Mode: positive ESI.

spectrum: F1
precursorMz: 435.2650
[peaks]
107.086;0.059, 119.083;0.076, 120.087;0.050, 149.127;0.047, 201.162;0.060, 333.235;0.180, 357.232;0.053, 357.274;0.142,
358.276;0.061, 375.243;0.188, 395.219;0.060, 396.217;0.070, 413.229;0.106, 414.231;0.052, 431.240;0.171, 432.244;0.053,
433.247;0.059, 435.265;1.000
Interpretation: Losses from the precursor: C2H4O2 to 375.243. By mass alone: 107.086 C8H11+. tR 8.4 min.

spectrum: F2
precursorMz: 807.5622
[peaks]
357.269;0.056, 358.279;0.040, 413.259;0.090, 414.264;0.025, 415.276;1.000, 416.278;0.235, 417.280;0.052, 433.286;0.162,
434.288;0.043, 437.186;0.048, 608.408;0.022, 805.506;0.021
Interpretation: Composition C48H80NaO8+; not identified further. Some main peaks are unassigned, so the spectrum may be mixed. tR 8.4 min.

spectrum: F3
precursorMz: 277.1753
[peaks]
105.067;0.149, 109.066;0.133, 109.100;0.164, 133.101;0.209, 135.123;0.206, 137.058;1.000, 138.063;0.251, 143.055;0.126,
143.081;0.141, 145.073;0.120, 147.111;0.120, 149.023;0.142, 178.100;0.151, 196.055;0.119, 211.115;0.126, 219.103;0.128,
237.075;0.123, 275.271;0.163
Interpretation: Tentative formulas, best first: C12H25N2O5+ (score 0.13, explains 60%). tR 8.5 min.

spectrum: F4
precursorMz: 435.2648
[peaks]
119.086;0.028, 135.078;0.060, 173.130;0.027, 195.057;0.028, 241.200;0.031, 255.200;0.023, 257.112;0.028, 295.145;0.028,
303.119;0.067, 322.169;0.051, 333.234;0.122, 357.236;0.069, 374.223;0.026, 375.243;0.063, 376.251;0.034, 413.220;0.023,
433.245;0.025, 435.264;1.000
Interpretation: Losses from the precursor: C2H4O2 to 375.243, C6H12O6 to 255.200. tR 8.6 min.

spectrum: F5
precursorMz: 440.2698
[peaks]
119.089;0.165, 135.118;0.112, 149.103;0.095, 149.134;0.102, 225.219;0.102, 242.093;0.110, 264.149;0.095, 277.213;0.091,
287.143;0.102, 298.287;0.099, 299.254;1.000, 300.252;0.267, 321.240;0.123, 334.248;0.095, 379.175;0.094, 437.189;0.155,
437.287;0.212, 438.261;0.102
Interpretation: Losses from the precursor: C2H8NO4P to 299.254. By mass alone: 149.134 C11H17+, 135.118 C10H15+. tR 8.6 min.

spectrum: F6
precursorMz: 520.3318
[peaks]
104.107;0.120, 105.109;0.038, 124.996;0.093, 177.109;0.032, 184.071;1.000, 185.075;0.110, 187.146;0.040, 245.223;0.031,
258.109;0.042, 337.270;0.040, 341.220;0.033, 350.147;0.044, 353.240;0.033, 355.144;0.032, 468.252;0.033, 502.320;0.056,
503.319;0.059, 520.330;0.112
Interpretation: Composition C26H51NO7P+; not identified further. tR 8.8 min.

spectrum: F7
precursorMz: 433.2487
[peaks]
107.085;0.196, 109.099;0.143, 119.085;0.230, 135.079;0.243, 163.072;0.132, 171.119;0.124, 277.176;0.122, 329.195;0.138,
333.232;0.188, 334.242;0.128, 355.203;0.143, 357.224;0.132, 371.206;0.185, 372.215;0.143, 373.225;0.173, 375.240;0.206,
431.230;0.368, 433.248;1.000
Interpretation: Losses from the precursor: C2H4O2 to 373.225, C6H6 to 355.203. tR 8.9 min.

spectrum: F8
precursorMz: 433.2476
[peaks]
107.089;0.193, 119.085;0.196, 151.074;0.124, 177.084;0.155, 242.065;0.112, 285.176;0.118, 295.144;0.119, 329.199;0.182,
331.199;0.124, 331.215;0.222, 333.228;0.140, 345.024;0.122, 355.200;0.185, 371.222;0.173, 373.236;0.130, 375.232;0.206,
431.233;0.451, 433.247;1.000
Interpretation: Losses from the precursor: C6H6 to 355.200. tR 8.9 min.

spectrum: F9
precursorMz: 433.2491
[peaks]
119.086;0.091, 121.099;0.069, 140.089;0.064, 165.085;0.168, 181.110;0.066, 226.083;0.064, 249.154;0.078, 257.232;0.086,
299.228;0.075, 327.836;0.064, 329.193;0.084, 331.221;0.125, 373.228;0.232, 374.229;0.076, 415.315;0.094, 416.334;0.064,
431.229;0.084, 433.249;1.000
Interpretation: Losses from the precursor: C2H4O2 to 373.228. tR 9.1 min.

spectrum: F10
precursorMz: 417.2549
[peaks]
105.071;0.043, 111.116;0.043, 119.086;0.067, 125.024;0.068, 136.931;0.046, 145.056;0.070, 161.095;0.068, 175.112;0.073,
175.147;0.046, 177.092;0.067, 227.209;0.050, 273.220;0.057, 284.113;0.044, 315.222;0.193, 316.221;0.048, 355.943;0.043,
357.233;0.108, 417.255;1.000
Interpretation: Losses from the precursor: C2H4O2 to 357.233. By mass alone: 111.116 C8H15+. tR 9.1 min.

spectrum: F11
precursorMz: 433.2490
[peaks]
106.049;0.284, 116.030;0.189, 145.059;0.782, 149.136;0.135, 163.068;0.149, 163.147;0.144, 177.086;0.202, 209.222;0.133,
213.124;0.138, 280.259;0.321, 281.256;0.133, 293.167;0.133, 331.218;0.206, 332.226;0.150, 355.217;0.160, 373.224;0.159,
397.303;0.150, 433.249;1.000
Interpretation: By mass alone: 145.059 C5H9N2O3+, 106.049 C3H8NO3+. tR 9.3 min.

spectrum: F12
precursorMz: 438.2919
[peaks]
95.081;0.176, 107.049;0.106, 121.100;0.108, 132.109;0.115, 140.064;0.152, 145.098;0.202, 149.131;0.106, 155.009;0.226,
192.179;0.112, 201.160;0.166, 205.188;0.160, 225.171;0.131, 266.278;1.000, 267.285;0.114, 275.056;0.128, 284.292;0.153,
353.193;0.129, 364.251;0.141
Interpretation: Tentative composition C21H45NO6P+. This scan alone may not settle the call. tR 9.4 min.

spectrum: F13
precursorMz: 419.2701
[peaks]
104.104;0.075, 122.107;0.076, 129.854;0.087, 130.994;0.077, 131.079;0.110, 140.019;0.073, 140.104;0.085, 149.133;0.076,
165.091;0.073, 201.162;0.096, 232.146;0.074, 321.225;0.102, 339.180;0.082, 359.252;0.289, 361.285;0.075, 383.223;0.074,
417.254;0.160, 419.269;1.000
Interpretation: Losses from the precursor: C2H4O2 to 359.252. By mass alone: 149.133 C11H17+. tR 9.4 min.

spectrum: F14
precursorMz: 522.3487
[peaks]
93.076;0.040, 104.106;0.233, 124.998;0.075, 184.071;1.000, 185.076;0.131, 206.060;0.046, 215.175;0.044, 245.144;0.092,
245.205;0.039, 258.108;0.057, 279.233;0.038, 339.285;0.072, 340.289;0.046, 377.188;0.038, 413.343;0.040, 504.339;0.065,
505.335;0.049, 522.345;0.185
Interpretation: Composition C26H53NO7P+; not identified further. This scan alone may not settle the call. tR 9.4 min.

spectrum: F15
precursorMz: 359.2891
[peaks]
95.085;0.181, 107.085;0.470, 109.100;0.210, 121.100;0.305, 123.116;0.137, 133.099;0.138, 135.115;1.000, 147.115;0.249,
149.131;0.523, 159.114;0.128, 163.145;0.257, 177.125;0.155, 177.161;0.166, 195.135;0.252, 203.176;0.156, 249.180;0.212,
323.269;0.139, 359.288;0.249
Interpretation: Tentative formulas, best first: C19H39N2O4+ (score 0.89, explains 100%). Top candidate: [M+H]+ of C19H38N2O4. Under C19H39N2O4+: fragments: 323.269 C19H35N2O2+, 249.180 C11H25N2O4+, 203.176 C10H23N2O2+, 195.135 C7H19N2O4+, 177.161 C8H21N2O2+, 177.125 C7H17N2O3+, 163.145 C7H19N2O2+, 159.114 C7H15N2O2+, 149.131 C11H17+, 147.115 C11H15+, 135.115 C10H15+, 133.099 C10H13+, 123.116 C9H15+, 121.100 C9H13+, 109.100 C8H13+, 107.085 C8H11+, 95.085 C7H11+. Losses from the precursor: 2 H2O to 323.269. tR 9.8 min.

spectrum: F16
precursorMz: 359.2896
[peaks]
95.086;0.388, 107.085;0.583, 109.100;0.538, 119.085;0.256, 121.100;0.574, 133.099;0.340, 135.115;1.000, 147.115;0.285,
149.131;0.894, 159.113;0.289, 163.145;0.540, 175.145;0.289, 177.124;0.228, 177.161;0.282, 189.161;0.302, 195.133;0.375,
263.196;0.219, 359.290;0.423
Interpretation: Composition C24H39O2+; not identified further. Likely class: Steroids and steroid derivatives. This scan alone may not settle the call. tR 10.0 min.
Fragment ions: m/z 95.086 C7H11+; m/z 107.085 C8H11+; m/z 109.100 C8H13+; m/z 119.085 C9H11+; m/z 121.100 C9H13+; m/z 135.115 C10H15+; m/z 149.131 C11H17+; m/z 359.290 precursor

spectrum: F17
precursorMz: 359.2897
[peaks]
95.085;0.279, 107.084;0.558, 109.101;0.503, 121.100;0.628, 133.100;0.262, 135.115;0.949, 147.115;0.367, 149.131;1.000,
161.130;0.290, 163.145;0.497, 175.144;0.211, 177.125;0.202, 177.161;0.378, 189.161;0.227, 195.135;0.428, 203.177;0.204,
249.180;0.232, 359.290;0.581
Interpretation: Tentative formulas, best first: C19H39N2O4+ (score 0.46, explains 91%). tR 10.0 min.

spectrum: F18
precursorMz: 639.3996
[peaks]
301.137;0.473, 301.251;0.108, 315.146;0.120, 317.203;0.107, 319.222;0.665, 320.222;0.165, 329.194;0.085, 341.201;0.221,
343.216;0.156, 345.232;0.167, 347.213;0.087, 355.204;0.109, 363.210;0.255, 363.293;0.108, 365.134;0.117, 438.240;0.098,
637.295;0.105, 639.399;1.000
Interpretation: Tentative formulas, best first: C35H60O8P+ (score 0.11, explains 92%). tR 10.1 min.

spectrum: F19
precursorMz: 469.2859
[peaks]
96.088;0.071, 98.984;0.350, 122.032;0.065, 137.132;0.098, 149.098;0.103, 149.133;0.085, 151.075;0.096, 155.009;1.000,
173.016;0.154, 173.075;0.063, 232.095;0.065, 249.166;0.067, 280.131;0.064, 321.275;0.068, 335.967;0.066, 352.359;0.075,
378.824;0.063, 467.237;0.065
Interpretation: Unassigned. tR 10.1 min.

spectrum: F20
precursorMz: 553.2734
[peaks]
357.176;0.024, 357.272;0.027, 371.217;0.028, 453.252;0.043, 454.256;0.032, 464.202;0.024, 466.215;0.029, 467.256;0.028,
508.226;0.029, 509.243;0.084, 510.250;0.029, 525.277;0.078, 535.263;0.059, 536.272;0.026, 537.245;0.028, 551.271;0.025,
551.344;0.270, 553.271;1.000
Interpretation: Losses from the precursor: H2O to 535.263, CO to 525.277. tR 10.2 min.

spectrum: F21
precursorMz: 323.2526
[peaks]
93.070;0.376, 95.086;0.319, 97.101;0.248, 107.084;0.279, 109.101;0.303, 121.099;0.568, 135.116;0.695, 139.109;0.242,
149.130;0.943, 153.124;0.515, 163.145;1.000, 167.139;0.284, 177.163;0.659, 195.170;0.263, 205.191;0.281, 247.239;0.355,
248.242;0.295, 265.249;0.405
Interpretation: Tentative composition C18H36NaO3+. This scan alone may not settle the call. tR 10.3 min.
Fragment ions: m/z 93.070 C7H9+; m/z 95.086 C7H11+; m/z 97.101 C7H13+; m/z 109.101 C8H13+; m/z 139.109 C7H16NaO+ (C11H20O2 lost); m/z 153.124 C8H18NaO+ (C10H18O2 lost); m/z 167.139 C9H20NaO+ (C9H16O2 lost); m/z 195.170 C11H24NaO+ (C7H12O2 lost); m/z 265.249 C16H34NaO+ (C2H2O2 lost)
Chance of each structure for C18H36O3 [M+Na]+: 18-hydroxyoctadecanoic acid, O=C(O)CCCCCCCCCCCCCCCCCO, p=15%; 10(S)-Hydroxyoctadecanoic acid, CCCCCCCCC(O)CCCCCCCCC(=O)O, p=7%; 9-hydroxy-octadecanoate, CCCCCCCCCC(O)CCCCCCCC(=O)O, p=3%; not listed, p=75%

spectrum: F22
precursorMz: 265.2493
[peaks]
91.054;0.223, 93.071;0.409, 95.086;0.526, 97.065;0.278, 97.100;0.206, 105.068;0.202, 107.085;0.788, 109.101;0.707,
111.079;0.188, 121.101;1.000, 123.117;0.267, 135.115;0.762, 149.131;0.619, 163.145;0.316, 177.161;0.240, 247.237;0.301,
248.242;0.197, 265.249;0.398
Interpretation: Composition C18H33O+; not identified further. This scan alone may not settle the call. tR 10.3 min.
Fragment ions: m/z 91.054 C7H7+ (C11H26O lost); m/z 93.071 C7H9+ (C11H24O lost); m/z 95.086 C7H11+ (C11H22O lost); m/z 97.065 C6H9O+ (C12H24 lost); m/z 97.100 C7H13+ (C11H20O lost); m/z 105.068 C8H9+ (C10H24O lost); m/z 107.085 C8H11+ (C10H22O lost); m/z 109.101 C8H13+ (C10H20O lost); m/z 111.079 C7H11O+ (C11H22 lost); m/z 121.101 C9H13+ (C9H20O lost); m/z 123.117 C9H15+ (C9H18O lost); m/z 149.131 C11H17+ (C7H16O lost)

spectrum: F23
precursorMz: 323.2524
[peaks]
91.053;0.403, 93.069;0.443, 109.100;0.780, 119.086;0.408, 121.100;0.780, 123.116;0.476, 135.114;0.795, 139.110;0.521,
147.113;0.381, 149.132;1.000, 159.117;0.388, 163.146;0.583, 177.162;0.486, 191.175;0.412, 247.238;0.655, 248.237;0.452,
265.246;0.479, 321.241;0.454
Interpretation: Tentative formulas, best first: C15H35N2O5+ (score 0.09, explains 91%). By mass alone: 119.086 C9H11+. tR 10.6 min.

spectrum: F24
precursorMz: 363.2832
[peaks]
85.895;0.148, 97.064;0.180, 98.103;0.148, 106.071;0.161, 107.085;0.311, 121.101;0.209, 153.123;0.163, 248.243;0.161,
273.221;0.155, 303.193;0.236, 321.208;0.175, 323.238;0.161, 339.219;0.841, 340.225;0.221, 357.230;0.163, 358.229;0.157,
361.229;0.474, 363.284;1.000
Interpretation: Tentative composition C21H40NaO3+. Another ion of the same compound would help confirm this. Some main peaks are unassigned, so the spectrum may be mixed. tR 10.6 min.

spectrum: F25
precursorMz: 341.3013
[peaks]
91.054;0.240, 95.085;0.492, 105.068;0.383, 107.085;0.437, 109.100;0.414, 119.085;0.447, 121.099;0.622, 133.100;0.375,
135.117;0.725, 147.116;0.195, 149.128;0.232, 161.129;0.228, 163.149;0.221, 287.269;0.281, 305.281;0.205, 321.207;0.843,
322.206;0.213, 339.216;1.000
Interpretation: Tentative composition C21H41O3+. This scan alone may not settle the call. tR 10.6 min.
Fragment ions: m/z 91.054 C7H7+; m/z 95.085 C7H11+; m/z 105.068 C8H9+; m/z 107.085 C8H11+; m/z 109.100 C8H13+; m/z 119.085 C9H11+; m/z 121.099 C9H13+; m/z 133.100 C10H13+; m/z 135.117 C10H15+; m/z 147.116 C11H15+ (C10H26O3 lost); m/z 163.149 C12H19+ (C9H22O3 lost); m/z 305.281 C21H37O+ (2 H2O lost)

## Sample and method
Species: Homo sapiens
Mass spectrometer: maXis
Study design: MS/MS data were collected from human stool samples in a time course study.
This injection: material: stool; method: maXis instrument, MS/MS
Project: Human Stool Study from Human Stool
